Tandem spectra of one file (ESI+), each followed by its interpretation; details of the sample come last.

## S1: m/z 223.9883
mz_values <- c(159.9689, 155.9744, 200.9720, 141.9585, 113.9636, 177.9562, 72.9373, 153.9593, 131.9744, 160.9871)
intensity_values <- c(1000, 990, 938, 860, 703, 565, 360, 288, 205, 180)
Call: Reads as inorganic or metal-containing ion. Estimated probability 0.80. It comes off at 432 s.

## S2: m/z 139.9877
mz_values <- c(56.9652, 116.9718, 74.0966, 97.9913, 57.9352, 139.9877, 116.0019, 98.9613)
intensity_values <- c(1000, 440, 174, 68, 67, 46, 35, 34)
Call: Reads as inorganic or metal-containing ion. Estimated probability 0.80. It comes off at 433 s.

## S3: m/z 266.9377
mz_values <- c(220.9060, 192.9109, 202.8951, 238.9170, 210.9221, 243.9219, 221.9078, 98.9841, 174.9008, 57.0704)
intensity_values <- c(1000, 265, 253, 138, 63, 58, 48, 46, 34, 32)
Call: Reads as inorganic or metal-containing ion. Estimated probability 0.80. It comes off at 433 s.

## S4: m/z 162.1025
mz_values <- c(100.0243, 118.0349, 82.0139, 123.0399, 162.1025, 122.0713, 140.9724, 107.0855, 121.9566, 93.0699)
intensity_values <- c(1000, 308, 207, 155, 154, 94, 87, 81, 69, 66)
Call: Tentative composition C9H12N3+. The call may need more than this one scan. Much of the strong signal is not assigned to this ion. It comes off at 434 s.

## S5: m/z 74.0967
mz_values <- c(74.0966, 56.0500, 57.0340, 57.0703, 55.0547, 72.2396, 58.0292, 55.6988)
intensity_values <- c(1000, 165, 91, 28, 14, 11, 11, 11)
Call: Precursor loses NH3 to 57.0703. Tentative composition C4H12N+. It comes off at 434 s.

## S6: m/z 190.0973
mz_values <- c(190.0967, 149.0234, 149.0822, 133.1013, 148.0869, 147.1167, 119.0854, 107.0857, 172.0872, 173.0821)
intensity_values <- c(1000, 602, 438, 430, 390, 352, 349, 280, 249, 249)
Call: Precursor loses H2O to 172.0872, C2H2O to 148.0869. Tentative composition C10H12N3O+. A better scan would help confirm this. It comes off at 434 s.

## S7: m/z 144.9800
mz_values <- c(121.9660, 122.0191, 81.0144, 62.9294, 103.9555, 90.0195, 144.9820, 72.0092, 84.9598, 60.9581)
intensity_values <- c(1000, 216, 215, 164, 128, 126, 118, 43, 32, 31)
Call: Reads as inorganic or metal-containing ion. A better scan would help confirm this. Estimated probability 0.78. It comes off at 434 s.

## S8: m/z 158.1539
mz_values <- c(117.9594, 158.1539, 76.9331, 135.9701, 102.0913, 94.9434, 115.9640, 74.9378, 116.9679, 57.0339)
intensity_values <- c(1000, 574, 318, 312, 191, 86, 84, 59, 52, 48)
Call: Precursor loses C4H8 to 102.0913. Tentative composition C9H20NO+. Much of the strong signal is not assigned to this ion. It comes off at 434 s.

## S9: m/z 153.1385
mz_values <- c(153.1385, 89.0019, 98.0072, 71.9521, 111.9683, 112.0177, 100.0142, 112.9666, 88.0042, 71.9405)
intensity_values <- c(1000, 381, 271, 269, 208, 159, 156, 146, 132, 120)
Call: Tentative composition C9H17N2+. This ion alone may not settle the call. Much of the strong signal is not assigned to this ion. It comes off at 435 s.

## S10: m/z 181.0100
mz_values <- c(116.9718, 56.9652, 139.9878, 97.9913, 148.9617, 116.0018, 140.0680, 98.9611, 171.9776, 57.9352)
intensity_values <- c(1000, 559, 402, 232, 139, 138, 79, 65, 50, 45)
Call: Reads as inorganic or metal-containing ion. Estimated probability 0.80. It comes off at 436 s.

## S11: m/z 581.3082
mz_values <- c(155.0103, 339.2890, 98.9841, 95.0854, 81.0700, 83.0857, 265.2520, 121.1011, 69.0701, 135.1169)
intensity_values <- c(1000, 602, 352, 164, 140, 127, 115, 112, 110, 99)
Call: A weak lead: LPI 18:1, C27H51O12P, [M+H-H2O]+. Estimated probability 0.54. It comes off at 436 s.

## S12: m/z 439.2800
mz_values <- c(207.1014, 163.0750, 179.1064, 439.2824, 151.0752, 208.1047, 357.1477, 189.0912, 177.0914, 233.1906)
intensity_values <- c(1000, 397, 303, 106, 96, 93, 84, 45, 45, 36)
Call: Formula candidates: C23H39N2O6+ 0.69. It comes off at 436 s.

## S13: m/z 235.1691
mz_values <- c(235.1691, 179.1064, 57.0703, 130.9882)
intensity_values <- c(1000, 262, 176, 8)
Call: Precursor loses C4H8 to 179.1064. Likely 3,5-Ditert-butyl-4-hydroxybenzaldehyde, CC(C)(C)c1cc(C=O)cc(C(C)(C)C)c1O (C15H22O2, [M+H]+). Estimated probability 0.88. It comes off at 436 s.
Candidates for C15H22O2 [M+H]+, with the chance of each: 3,5-Ditert-butyl-4-hydroxybenzaldehyde, CC(C)(C)c1cc(C=O)cc(C(C)(C)C)c1O, p=88%; 3,5-Di-tert-butylsalicylaldehyde, CC(C)(C)c1cc(C=O)c(O)c(C(C)(C)C)c1, p=6%; none of these, p=6%

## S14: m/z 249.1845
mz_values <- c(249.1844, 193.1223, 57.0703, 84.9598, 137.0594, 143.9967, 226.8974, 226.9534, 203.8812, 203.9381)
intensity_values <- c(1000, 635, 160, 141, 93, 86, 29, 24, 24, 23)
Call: Precursor loses C4H8 to 193.1223. Likely 3',5'-Bis(tert-butyl)-4'-hydroxyacetophenone, CC(=O)c1cc(C(C)(C)C)c(O)c(C(C)(C)C)c1 (C16H24O2, [M+H]+). Estimated probability 0.77. It comes off at 437 s.
Candidates for C16H24O2 [M+H]+, with the chance of each: 3',5'-Bis(tert-butyl)-4'-hydroxyacetophenone, CC(=O)c1cc(C(C)(C)C)c(O)c(C(C)(C)C)c1, p=77%; 1-(3,5-dibutyl-4-hydroxyphenyl)ethanone, CCCCc1cc(C(C)=O)cc(CCCC)c1O, p=5%; none of these, p=18%

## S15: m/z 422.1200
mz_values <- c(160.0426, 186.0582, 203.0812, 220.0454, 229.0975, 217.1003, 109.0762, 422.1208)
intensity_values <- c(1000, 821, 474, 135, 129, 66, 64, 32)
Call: Small ions: 109.0762 C6H9N2+. Formula candidates: C19H24N3O4S2+ 0.83. If right, neutral C19H23N3O4S2, [M+H]+. It comes off at 438 s.

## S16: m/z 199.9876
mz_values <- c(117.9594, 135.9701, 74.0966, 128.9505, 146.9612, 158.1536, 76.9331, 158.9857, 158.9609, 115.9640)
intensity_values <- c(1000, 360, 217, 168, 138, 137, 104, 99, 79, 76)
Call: Reads as inorganic or metal-containing ion. Estimated probability 0.80. It comes off at 438 s.

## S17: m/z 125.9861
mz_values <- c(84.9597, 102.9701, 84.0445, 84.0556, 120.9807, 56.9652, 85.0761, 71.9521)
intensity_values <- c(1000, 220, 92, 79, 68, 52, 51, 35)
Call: Likely calcium adduct ion: CaC3H4NO2+. Estimated probability 0.65. It comes off at 439 s.

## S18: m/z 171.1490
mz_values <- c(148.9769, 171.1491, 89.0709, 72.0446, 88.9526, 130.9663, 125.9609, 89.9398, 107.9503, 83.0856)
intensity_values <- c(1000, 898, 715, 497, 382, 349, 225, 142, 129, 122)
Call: Tentative composition C9H19N2O+. It comes off at 441 s.

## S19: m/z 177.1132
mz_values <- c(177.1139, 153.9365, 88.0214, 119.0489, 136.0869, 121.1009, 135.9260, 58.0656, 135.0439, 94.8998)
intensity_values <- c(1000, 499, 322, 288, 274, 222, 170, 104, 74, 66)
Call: Tentative composition C9H13N4+. This ion alone may not settle the call. It comes off at 442 s.

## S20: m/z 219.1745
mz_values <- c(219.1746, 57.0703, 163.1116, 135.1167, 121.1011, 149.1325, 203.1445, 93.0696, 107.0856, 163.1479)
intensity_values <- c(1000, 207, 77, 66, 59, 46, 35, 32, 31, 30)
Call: Precursor loses C4H8 to 163.1116. Likely formula C15H22O ([M+H]+, ion C15H23O+). Likely class: Benzene and substituted derivatives. Estimated probability 0.85. It comes off at 444 s.
Candidates for C15H22O [M+H]+, with the chance of each: 3,5-Di-tert-butylbenzaldehyde, CC(C)(C)c1cc(C=O)cc(C(C)(C)C)c1, p=16%; none of these, p=84%

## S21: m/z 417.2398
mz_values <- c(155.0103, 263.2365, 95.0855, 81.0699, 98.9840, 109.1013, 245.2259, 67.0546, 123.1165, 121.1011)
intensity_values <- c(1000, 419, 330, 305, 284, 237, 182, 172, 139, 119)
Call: Tentative composition C21H38O6P+. Estimated probability 0.64. It comes off at 445 s.
Candidates for C21H37O6P [M+H]+, with the chance of each: CPA(18:2(9Z,12Z)/0:0), CCCCCC=CCC=CCCCCCCCC(=O)OCC1COP(=O)(O)O1, p=43%; none of these, p=57%

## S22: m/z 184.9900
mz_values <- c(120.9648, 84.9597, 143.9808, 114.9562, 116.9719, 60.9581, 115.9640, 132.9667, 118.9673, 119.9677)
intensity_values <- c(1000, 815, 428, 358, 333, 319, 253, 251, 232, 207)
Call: Reads as inorganic or metal-containing ion. Estimated probability 0.80. It comes off at 446 s.

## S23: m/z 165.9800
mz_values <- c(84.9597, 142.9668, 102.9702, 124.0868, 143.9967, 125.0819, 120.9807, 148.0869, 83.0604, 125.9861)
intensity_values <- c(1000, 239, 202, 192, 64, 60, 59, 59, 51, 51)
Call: Reads as inorganic or metal-containing ion. Estimated probability 0.80. It comes off at 448 s.

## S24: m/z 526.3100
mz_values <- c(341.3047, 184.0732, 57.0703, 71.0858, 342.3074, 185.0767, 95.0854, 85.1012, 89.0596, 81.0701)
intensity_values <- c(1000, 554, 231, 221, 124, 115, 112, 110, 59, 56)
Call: Small ions: 95.0854 C7H11+, 71.0858 C5H11+, 57.0703 C4H9+. It comes off at 449 s.

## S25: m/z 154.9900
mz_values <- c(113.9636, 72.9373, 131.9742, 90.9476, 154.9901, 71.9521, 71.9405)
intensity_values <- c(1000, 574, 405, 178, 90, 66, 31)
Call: Reads as inorganic or metal-containing ion. Estimated probability 0.80. It comes off at 449 s.

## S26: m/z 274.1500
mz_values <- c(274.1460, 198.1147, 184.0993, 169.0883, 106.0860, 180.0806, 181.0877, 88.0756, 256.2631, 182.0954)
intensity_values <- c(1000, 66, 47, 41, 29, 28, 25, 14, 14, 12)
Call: Small ions: 106.0860 C4H12NO2+. It comes off at 451 s.

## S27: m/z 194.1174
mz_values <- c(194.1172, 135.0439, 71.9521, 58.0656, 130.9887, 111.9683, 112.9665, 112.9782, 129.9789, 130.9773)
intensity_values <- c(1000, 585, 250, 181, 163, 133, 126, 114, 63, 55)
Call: Precursor loses C3H9N to 135.0439. Likely formula C11H16NO2 ([M]+, ion C11H16NO2+). It comes off at 451 s.

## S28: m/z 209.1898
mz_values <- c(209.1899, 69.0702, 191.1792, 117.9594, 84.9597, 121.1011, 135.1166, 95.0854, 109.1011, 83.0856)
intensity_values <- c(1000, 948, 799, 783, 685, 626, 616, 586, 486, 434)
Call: Precursor loses H2O to 191.1792. A weak lead: FA 14:1, C14H26O2, [M+H-H2O]+. Estimated probability 0.61. It comes off at 452 s.

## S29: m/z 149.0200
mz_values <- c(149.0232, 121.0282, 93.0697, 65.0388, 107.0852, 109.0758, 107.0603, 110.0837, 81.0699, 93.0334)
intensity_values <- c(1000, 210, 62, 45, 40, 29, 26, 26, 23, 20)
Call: Small ions: 93.0334 C6H5O+, 65.0388 C5H5+. It comes off at 452 s.

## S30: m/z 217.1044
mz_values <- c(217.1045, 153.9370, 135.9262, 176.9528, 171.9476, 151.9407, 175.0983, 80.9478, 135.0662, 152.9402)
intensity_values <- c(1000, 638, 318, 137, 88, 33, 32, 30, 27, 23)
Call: Reads as inorganic or metal-containing ion. Estimated probability 0.80. It comes off at 452 s.

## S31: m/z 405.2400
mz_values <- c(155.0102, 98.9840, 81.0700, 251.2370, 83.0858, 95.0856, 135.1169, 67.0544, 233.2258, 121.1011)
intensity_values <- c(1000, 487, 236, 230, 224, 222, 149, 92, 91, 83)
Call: Tentative composition C20H38O6P+. Estimated probability 0.64. It comes off at 454 s.
Candidates for C20H37O6P [M+H]+, with the chance of each: CCCCCCC1CC1CCCCCCCC(=O)OCC1COP(=O)(O)O1, p=18%; CCCCCCCC=CCCCCCCCC(=O)OCC1COP(=O)(O)O1 (in silico), p=9%; none of these, p=73%

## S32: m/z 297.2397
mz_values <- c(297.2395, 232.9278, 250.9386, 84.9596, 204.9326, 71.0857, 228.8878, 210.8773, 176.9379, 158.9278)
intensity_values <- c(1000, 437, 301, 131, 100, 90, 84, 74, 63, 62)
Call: Reads as inorganic or metal-containing ion. Estimated probability 0.80. It comes off at 454 s.

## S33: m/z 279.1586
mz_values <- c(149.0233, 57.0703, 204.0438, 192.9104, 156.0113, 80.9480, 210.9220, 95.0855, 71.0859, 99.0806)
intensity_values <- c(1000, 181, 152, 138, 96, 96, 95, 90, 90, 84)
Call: Small ions: 95.0855 C7H11+, 71.0859 C5H11+, 57.0703 C4H9+. Formula candidates: C16H23O4+ 0.24. It comes off at 455 s.

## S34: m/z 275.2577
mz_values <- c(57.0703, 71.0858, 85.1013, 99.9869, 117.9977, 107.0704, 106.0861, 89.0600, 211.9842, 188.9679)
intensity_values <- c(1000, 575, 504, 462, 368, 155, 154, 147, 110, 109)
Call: Tentative composition C16H35O3+. A better scan would help confirm this. Estimated probability 0.73. It comes off at 456 s.
Candidates for C16H34O3 [M+H]+, with the chance of each: 2-(2-dodecoxyethoxy)ethanol, CCCCCCCCCCCCOCCOCCO, p=25%; 2-[2-(9-methylundecoxy)ethoxy]ethanol, CCC(C)CCCCCCCCOCCOCCO, p=3%; none of these, p=72%

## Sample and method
Source given for the study: food fermentation metagenome
Acquired on: Q Exactive
Preparation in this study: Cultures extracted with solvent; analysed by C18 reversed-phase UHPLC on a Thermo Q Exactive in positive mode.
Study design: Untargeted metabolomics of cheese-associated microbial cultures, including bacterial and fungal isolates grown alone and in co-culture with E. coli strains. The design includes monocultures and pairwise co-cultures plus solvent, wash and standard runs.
Run details: method: C18 RP-UHPLC positive, Q Exactive; treatment: monoculture
Project: cheese cultures - Jan 2018
Accession: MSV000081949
